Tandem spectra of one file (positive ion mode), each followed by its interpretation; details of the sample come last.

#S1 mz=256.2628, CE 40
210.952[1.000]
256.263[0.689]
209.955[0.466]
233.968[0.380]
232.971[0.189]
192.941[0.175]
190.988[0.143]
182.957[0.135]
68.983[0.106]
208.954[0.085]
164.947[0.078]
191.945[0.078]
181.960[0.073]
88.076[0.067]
Composition C16H34NO+; not identified further. Much of the strong signal is not assigned to this ion. The spectrum may be mixed. Eluted at 470 s.

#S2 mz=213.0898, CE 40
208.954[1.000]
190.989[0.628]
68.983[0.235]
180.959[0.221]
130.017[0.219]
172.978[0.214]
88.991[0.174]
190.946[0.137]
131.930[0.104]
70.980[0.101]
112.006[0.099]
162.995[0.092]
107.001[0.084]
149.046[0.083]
No annotation. Eluted at 470 s.

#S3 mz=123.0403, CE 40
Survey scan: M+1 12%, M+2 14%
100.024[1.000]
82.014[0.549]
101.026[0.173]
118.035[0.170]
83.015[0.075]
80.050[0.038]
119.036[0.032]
Likely magnesium adduct ion: MgC4H7N2O+. Eluted at 470 s.

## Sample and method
Species: Homo sapiens
Acquired on: Thermo Orbitrap Exploris 120
Material: whole blood
Method: positive ion mode, C18
Sample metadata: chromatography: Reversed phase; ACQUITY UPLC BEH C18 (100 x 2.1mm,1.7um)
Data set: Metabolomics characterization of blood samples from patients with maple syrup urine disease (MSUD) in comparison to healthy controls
